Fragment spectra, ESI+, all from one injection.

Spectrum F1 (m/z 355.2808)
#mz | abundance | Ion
81.069 | 100 | C6H9+
95.085 | 97 | C7H11+
245.224 | 75 | C18H29+ (loss of C3H10O4)
109.100 | 65 | C8H13+
263.234 | 57 | C18H31O+ (loss of C3H8O3)
121.100 | 44 | C9H13+
123.116 | 39 | C9H15+
337.270 | 39 | C21H37O3+ (loss of H2O)
133.100 | 37 | C10H13+
161.131 | 35 | C12H17+ (loss of C9H22O4)
93.069 | 32 | C7H9+
83.085 | 31 | C6H11+
107.085 | 29 | C8H11+
119.084 | 27 | C9H11+
97.100 | 27 | C7H13+
147.116 | 26 | C11H15+
135.116 | 25 | C10H15+
163.147 | 23 | C12H19+ (loss of C9H20O4)
175.147 | 23 | C13H19+ (loss of C8H20O4)
149.131 | 21 | C11H17+
79.054 | 17 | C6H7+
91.053 | 16 | C7H7+
ID: Ion C21H39O4+, likely [M+H]+ of C21H38O4; structure open. Estimated probability 0.95. Retention time: 5.0 min.

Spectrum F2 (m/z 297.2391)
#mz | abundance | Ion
95.085 | 100 | C7H11+
81.069 | 81 | C6H9+
279.227 | 65 | 
109.100 | 60 | C8H13+ (loss of C10H20O3)
262.222 | 43 | 
121.100 | 39 | C9H13+ (loss of C9H20O3)
169.157 | 39 | C11H21O+ (loss of C7H12O2)
123.116 | 34 | C9H15+ (loss of C9H18O3)
93.069 | 32 | C7H9+
255.136 | 32 | 
107.085 | 31 | C8H11+ (loss of C10H22O3)
135.116 | 30 | C10H15+ (loss of C8H18O3)
261.220 | 25 | C18H29O+ (loss of 2 H2O)
110.104 | 24 | 
96.088 | 24 | 
83.085 | 23 | C6H11+
244.212 | 22 | 
85.100 | 20 | C6H13+
82.073 | 20 | 
124.119 | 19 | 
149.131 | 18 | C11H17+ (loss of C7H16O3)
135.079 | 18 | C9H11O+ (loss of C9H22O2)
ID: Best ion formula, uncertain: C18H33O3+. A better scan would help confirm this. Estimated probability 0.90. Retention time: 5.0 min.

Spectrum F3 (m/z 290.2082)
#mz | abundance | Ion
290.209 | 100 | C18H28NO2+ (precursor)
124.075 | 15 | C7H10NO+ (loss of C11H18O)
83.085 | 12 | C6H11+
127.074 | 3 | C7H11O2+ (loss of C11H17N)
ID: Likely Acoltremon, COc1ccc(NC(=O)C2CC(C)CCC2C(C)C)cc1 (C18H27NO2, [M+H]+). Estimated probability 0.83. Retention time: 5.1 min.
Chance of each structure for C18H27NO2 [M+H]+: Acoltremon, COc1ccc(NC(=O)C2CC(C)CCC2C(C)C)cc1: 83%; other: 17%

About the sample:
Source: Homo sapiens
MS platform: Q Exactive
Study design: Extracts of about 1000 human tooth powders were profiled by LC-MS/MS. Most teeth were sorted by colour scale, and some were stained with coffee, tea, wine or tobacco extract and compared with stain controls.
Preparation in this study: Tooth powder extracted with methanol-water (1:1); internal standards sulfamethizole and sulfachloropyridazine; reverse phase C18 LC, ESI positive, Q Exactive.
Material: tooth powder
Extract: methanol-water (1:1)
Method: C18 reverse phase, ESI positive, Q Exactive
Clinical group: no disease reported
Data set: phase2 1000 teeth
Tags: Teeth, Stains
